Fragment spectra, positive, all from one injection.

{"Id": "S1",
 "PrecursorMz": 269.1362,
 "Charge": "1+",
 "data": {"71.0495": [44, "C4H7O+"], "81.0700": [63, "C6H9+"], "93.0698": [63, "C7H9+"], "95.0854": [53, "C7H11+"], "105.0335": [83, "C7H5O+"], "109.0646": [40, "C7H9O+"], "109.1011": [41, "C8H13+"], "119.0854": [58, "C9H11+"], "123.0805": [67, "C8H11O+"], "131.0852": [46, "C10H11+"], "135.0802": [47, "C9H11O+"], "137.0597": [577, "C8H9O2+"], "138.0631": 46, "145.1011": [82, "C11H13+"], "163.1115": [63, "C11H15O+"], "173.0957": [67, "C12H13O+"], "187.1112": 76, "191.1060": [52, "C12H15O2+"], "191.1429": 27, "205.1220": 69, "209.1166": [48, "C12H17O3+"], "227.0590": 69, "233.1169": 93, "233.1530": 91, "245.0694": 86, "251.1279": 126, "263.0799": 52, "269.1356": [999, "C12H22NaO5+ precursor"]}}
ID: Best ion formula, uncertain: C12H22NaO5+. (p = 0.65). RT = 169 s

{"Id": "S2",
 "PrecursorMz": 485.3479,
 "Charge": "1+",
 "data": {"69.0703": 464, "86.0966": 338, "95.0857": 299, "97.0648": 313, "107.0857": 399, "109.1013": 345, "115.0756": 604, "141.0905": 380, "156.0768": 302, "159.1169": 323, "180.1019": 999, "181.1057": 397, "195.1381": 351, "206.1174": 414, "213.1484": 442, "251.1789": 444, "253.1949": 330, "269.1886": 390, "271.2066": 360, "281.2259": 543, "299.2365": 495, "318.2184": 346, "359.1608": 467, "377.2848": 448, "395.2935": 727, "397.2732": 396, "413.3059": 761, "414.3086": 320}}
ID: Small ions: 159.1169 C12H15+, 109.1013 C8H13+, 107.0857 C8H11+, 95.0857 C7H11+, 86.0966 C5H12N+, 69.0703 C5H9+. RT = 171 s

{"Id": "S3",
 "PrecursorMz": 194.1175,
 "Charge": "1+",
 "data": {"58.0656": [150, "C3H8N+"], "81.0701": [30, "C6H9+"], "89.0599": 30, "93.0701": [25, "C7H9+"], "95.0855": [23, "C7H11+"], "105.0699": 17, "107.0491": [20, "C7H7O+"], "107.0856": [35, "C8H11+"], "107.9599": 178, "108.9611": 38, "109.9587": 166, "119.0855": [17, "C9H11+"], "121.1012": [33, "C9H13+"], "133.1012": [33, "C10H13+"], "135.0441": [426, "C8H7O2+"], "135.1166": [38, "C10H15+"], "136.0475": 41, "147.1165": 22, "149.1326": 17, "151.9497": 50, "153.9485": 51, "163.0754": 15, "169.9602": 42, "171.9591": 41, "177.1277": 16, "177.1638": 53, "183.0728": 16, "194.1176": [999, "C11H16NO2+ precursor"]}}
ID: Likely formula C11H15NO2 ([M+H]+, ion C11H16NO2+). (p = 0.88). RT = 170 s

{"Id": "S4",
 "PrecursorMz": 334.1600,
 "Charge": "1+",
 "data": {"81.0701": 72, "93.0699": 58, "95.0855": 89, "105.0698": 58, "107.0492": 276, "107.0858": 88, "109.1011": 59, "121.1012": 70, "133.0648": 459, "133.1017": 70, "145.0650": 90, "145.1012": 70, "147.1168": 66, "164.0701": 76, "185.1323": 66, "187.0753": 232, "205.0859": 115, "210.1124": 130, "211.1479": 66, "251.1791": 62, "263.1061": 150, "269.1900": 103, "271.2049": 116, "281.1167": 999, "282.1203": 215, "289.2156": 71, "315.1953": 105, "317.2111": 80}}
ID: Reads as metal adduct ion. (p = 0.56). RT = 168 s

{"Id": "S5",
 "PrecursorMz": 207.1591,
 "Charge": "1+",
 "data": {"55.0548": [119, "C4H7+"], "57.0704": [224, "C4H9+ from *CCCC"], "73.0651": [48, "C4H9O+ from *OCCCC"], "83.0858": [60, "C6H11+"], "84.9599": 526, "89.0598": [999, "C4H9O2+ from *CCOCCO"], "90.0631": 43, "101.0962": [134, "C6H13O+ from *CCOCCCC"], "102.9703": 94, "107.0704": 36, "120.9808": 23, "125.9863": 114, "133.0859": [145, "C6H13O3+ from *CCOCCOCCO"], "143.9969": 226, "145.1225": 34, "149.0598": 54, "151.0966": [87, "C6H15O4+ from *OCCOCCOCCO"], "162.0075": 21, "167.0542": 44, "176.0596": 57, "184.9693": 21}}
ID: Likely Triethylene glycol monobutyl ether, CCCCOCCOCCOCCO (C10H22O4, [M+H]+). Likely class: Organooxygen compounds. (p = 0.86). RT = 169 s.
Possible structures for C10H22O4 [M+H]+ (probability): 86% Triethylene glycol monobutyl ether, CCCCOCCOCCOCCO; 14% something else

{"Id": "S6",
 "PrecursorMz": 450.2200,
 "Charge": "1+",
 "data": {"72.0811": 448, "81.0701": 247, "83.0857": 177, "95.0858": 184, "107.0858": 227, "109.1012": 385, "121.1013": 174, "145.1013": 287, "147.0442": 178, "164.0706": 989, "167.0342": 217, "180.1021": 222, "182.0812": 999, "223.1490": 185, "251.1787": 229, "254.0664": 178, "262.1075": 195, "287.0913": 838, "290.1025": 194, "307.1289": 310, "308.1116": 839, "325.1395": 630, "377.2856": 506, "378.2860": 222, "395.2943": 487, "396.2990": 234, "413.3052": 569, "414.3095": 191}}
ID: Small ions: 145.1013 C11H13+, 121.1013 C9H13+, 109.1012 C8H13+, 107.0858 C8H11+, 95.0858 C7H11+, 83.0857 C6H11+, 81.0701 C6H9+, 72.0811 C4H10N+. RT = 172 s

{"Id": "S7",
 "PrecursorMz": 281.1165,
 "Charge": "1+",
 "data": {"57.0704": [106, "C4H9+"], "81.0700": [59, "C6H9+"], "83.0857": [62, "C6H11+"], "93.0699": [103, "C7H9+"], "95.0857": [102, "C7H11+"], "105.0700": [116, "C8H9+"], "107.0491": [709, "C7H7O+"], "107.0855": [127, "C8H11+"], "119.0855": [61, "C9H11+"], "121.1016": 63, "125.0960": 180, "126.0914": 138, "133.0649": [318, "C9H9O+"], "133.1012": [102, "C10H13+"], "145.0651": [133, "C10H9O+"], "149.0236": [101, "C8H5O3+"], "150.0267": 129, "161.0599": [134, "C10H9O2+"], "161.0958": [58, "C11H13O+"], "187.0754": [255, "C12H11O2+"], "221.1160": 60, "225.1340": 91, "239.1073": [62, "C16H15O2+"], "245.1535": 110, "259.0465": 123, "263.1062": [144, "C18H15O2+"], "263.1637": 151, "281.1153": [999, "C18H17O3+ precursor"]}}
ID: Likely formula C18H16O3 ([M+H]+, ion C18H17O3+). A better scan would help confirm this. (p = 0.73). RT = 168 s.
Possible structures (probability): 6% CC1c2cc(C=CC=O)ccc2OC1c1ccc(O)cc1 as [M+H]+; 4% Enterolactone, O=C1OCC(Cc2cccc(O)c2)C1Cc1cccc(O)c1 as [M+H-H2O]+; 90% something else

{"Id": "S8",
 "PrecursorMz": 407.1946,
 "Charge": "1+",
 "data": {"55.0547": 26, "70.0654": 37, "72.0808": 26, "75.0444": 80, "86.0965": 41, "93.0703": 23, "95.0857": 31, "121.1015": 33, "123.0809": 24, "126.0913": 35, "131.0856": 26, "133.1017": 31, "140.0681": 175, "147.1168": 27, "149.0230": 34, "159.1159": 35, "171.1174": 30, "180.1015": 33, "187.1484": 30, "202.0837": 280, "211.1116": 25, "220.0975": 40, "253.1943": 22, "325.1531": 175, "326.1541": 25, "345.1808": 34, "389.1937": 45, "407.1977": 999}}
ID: Small ions: 171.1174 C13H15+, 147.1168 C11H15+, 133.1017 C10H13+, 131.0856 C10H11+, 121.1015 C9H13+, 95.0857 C7H11+, 93.0703 C7H9+, 86.0965 C5H12N+, 75.0444 C3H7O2+, 72.0808 C4H10N+, 70.0654 C4H8N+, 55.0547 C4H7+. RT = 167 s

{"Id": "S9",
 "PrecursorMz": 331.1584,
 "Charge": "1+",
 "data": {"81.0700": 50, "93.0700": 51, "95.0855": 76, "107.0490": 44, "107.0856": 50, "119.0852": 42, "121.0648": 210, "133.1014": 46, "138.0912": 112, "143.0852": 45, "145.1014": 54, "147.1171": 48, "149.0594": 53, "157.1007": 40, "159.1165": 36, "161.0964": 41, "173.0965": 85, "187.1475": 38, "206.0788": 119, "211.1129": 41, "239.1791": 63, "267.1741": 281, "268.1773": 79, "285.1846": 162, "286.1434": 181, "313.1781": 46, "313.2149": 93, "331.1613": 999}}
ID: Small ions: 159.1165 C12H15+, 157.1007 C12H13+, 147.1171 C11H15+, 145.1014 C11H13+, 143.0852 C11H11+, 133.1014 C10H13+, 119.0852 C9H11+, 107.0856 C8H11+, 95.0855 C7H11+, 93.0700 C7H9+, 81.0700 C6H9+. RT = 168 s

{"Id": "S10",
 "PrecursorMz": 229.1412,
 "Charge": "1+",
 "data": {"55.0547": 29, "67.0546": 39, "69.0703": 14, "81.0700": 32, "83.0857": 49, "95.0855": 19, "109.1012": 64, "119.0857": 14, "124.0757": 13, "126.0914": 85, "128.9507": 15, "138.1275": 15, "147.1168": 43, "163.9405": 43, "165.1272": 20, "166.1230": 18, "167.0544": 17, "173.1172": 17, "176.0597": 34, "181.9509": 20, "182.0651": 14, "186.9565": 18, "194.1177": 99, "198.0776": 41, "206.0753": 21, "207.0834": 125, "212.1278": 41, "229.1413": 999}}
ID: Small ions: 138.1275 C9H16N+. RT = 170 s

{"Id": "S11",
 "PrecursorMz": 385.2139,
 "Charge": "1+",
 "data": {"55.0550": 27, "72.0811": [444, "C4H10N+"], "81.0703": 23, "83.0857": 34, "107.0492": [163, "C7H7O+"], "121.0649": [76, "C8H9O+"], "126.0913": [77, "C7H12NO+"], "140.0680": 43, "149.0598": [169, "C9H9O2+"], "164.0707": [155, "C9H10NO2+"], "180.1020": [139, "C10H14NO2+"], "181.1060": 46, "182.0813": [283, "C9H12NO3+"], "183.0849": 33, "219.1501": [44, "C13H19N2O+"], "220.1335": [999, "C13H18NO2+"], "221.1369": 146, "237.1599": [699, "C13H21N2O2+"], "238.1630": 95, "261.1346": [113, "C15H19NO3+•"], "275.1638": [60, "C17H23O3+"], "316.1900": 25, "327.1674": 30, "345.1759": 26, "385.2139": [415, "C22H29N2O4+ precursor"]}}
ID: Best ion formula, uncertain: C22H29N2O4+. (p = 0.65). RT = 172 s

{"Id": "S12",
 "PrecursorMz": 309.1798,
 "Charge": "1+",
 "data": {"55.0548": [149, "C4H7+"], "81.0701": 23, "83.0857": [384, "C6H11+"], "84.0888": 27, "95.0855": 21, "126.0914": [999, "C7H12NO+"], "127.0948": 70, "138.0914": [87, "C8H12NO+"], "147.0441": [59, "C9H7O2+"], "166.0864": [743, "C9H12NO2+"], "167.0900": 78, "179.0706": 22, "184.0969": [287, "C9H14NO3+"], "185.1008": 27, "291.1698": [467, "C16H23N2O3+"], "292.1736": 98}}
ID: Best ion formula, uncertain: C16H25N2O4+. This spectrum alone may not be enough to confirm it. (p = 0.58). RT = 169 s

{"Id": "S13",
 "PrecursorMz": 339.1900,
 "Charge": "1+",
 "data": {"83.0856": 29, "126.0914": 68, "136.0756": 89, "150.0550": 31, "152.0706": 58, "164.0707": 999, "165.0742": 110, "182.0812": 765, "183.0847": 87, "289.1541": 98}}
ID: Candidate ion formulas, none certain: C17H27N2O5+ (score 0.16, explains 85%). RT = 169 s

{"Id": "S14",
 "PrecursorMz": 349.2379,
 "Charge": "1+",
 "data": {"81.0701": [178, "C6H9+"], "93.0699": [140, "C7H9+"], "95.0856": [210, "C7H11+"], "105.0699": [238, "C8H9+"], "107.0855": [287, "C8H11+"], "109.1011": [138, "C8H13+"], "119.0857": [150, "C9H11+"], "121.1014": [147, "C9H13+"], "131.0856": [150, "C10H11+"], "133.1013": [160, "C10H13+"], "135.1169": [161, "C10H15+"], "143.0855": [87, "C11H11+"], "145.1011": [153, "C11H13+"], "147.1169": [705, "C11H15+"], "157.1012": [126, "C12H13+"], "159.1171": [145, "C12H15+"], "163.1117": [89, "C11H15O+"], "171.1171": [98, "C13H15+"], "180.1020": 100, "285.1842": [130, "C19H25O2+"], "289.1798": [119, "C18H25O3+"], "295.2047": [262, "C21H27O+"], "313.2147": [267, "C21H29O2+"], "319.2267": [121, "C20H31O3+"], "331.1891": 109, "331.2277": [343, "C21H31O3+"], "332.2309": 99, "349.2375": [999, "C21H33O4+ precursor"]}}
ID: [M+H]+ of C21H32O4; a weak lead is Alfadolone, CC12CC(=O)C3C(CCC4CC(O)CCC43C)C1CCC2C(=O)CO or something close to it. (p = 0.67). RT = 168 s.
Possible structures for C21H32O4 [M+H]+ (probability): 46% Alfadolone, CC12CC(=O)C3C(CCC4CC(O)CCC43C)C1CCC2C(=O)CO; 20% CC(=O)C1(O)CCC2C3CCC4CC(O)CCC4(C)C3C(=O)CC21C; 7% CC(=O)C1CCC2C3CCC4CC(O)C(O)CC4(C)C3C(=O)CC12C; 27% something else

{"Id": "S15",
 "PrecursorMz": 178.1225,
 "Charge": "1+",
 "data": {"55.9349": 10, "58.0656": [175, "C3H8N+"], "59.0496": [35, "C3H7O+"], "59.0734": 18, "88.0217": 10, "91.0543": [96, "C7H7+"], "93.0699": 11, "95.0856": 11, "105.0337": 13, "105.0700": 12, "107.0857": 12, "119.0492": [424, "C8H7O+"], "119.0854": 13, "120.0525": 37, "121.1015": 16, "128.9507": 34, "133.0645": 11, "133.1014": 13, "135.9453": 15, "137.0595": 18, "146.9613": 33, "147.0441": 11, "149.0234": 39, "153.9561": 11, "155.9745": 15, "161.0599": 11, "161.0963": 10, "178.1227": [999, "C11H16NO+ precursor"]}}
ID: Tentatively trimethyl(phenacyl)azanium, C[N+](C)(C)CC(=O)c1ccccc1 (C11H16NO, [M]+). (p = 0.62). RT = 171 s.
Possible structures for C11H16NO [M]+ (probability): 62% trimethyl(phenacyl)azanium, C[N+](C)(C)CC(=O)c1ccccc1; 38% something else

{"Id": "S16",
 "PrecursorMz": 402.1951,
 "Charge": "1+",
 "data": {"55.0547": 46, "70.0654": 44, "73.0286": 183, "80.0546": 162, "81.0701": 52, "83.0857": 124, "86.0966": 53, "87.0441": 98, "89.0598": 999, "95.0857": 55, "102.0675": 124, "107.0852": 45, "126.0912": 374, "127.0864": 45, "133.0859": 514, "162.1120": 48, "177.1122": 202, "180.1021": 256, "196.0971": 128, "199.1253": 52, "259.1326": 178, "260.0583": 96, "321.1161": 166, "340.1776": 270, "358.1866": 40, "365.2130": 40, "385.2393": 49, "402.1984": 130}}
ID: Small ions: 95.0857 C7H11+, 89.0598 C4H9O2+, 87.0441 C4H7O2+, 86.0966 C5H12N+, 83.0857 C6H11+, 81.0701 C6H9+, 73.0286 C3H5O2+. Candidate ion formulas, none certain: C19H32NO6S+ (score 0.39, explains 90%). RT = 167 s

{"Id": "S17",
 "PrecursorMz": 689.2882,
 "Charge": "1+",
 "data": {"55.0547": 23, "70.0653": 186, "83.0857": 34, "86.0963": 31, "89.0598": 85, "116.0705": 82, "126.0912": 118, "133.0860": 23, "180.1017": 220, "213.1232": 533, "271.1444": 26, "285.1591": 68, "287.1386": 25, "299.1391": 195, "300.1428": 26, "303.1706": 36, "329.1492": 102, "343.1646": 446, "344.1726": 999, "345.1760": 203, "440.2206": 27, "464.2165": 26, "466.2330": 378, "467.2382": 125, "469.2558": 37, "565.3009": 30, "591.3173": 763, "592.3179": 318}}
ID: Small ions: 116.0705 C5H10NO2+, 89.0598 C4H9O2+, 70.0653 C4H8N+. RT = 168 s

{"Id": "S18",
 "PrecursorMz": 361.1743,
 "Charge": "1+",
 "data": {"81.0700": [18, "C6H9+"], "83.0858": [17, "C6H11+"], "86.0965": 8, "93.0699": [15, "C7H9+"], "95.0858": [14, "C7H11+"], "110.0601": [16, "C6H8NO+"], "121.1010": [17, "C9H13+"], "126.0913": [26, "C7H12NO+"], "128.0706": [29, "C6H10NO2+"], "133.1011": 8, "142.0861": [16, "C7H12NO2+"], "146.0809": 13, "147.1167": 9, "148.0735": 43, "160.0969": 8, "204.0633": 345, "205.0687": 54, "206.0787": 25, "255.1126": 8, "273.1227": 26, "283.1066": 16, "301.1156": 36, "312.1793": 40, "326.1964": 27, "329.1465": 8, "330.1906": 36, "344.2067": 110, "361.1740": [999, "C14H25N4O7+ precursor"]}}
ID: Best ion formula, uncertain: C14H25N4O7+. This spectrum alone may not be enough to confirm it. (p = 0.55). RT = 170 s.
Possible structures for C14H24N4O7 [M+H]+ (probability): 13% Asn-Glu-Val, CC(C)C(NC(=O)C(CCC(=O)O)NC(=O)C(N)CC(N)=O)C(=O)O; 3% Glu-Asn-Val, CC(C)C(NC(=O)C(CC(N)=O)NC(=O)C(N)CCC(=O)O)C(=O)O; 84% something else

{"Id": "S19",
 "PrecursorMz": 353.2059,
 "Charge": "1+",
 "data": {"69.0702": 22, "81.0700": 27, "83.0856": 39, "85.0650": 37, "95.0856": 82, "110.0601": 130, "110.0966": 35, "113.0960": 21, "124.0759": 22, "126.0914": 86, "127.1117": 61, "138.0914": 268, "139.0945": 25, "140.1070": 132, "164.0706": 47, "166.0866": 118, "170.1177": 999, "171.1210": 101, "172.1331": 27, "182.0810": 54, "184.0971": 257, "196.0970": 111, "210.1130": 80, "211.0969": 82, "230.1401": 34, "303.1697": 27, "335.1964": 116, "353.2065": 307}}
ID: Neutral losses: H2O to 335.1964. Candidate ion formulas, none certain: C18H29N2O5+ (score 0.73, explains 95%). The first would be C18H28N2O5 as [M+H]+. If C18H29N2O5+: assigned ions: 335.1964 C18H27N2O4+, 211.0969 C11H15O4+, 210.1130 C11H16NO3+, 196.0970 C10H14NO3+, 184.0971 C9H14NO3+, 182.0810 C9H12NO3+, 170.1177 C9H16NO2+, 166.0866 C9H12NO2+, 164.0706 C9H10NO2+, 140.1070 C8H14NO+, 138.0914 C8H12NO+, 127.1117 C8H15O+, 126.0914 C7H12NO+, 110.0601 C6H8NO+, 95.0856 C7H11+. RT = 171 s

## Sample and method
Organism: Rattus norvegicus
Mass spectrometer: Q Exactive
Study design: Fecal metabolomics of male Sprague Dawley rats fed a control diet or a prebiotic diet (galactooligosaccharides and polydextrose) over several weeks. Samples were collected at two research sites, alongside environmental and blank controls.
Material: feces
Study: ONR RatStudy
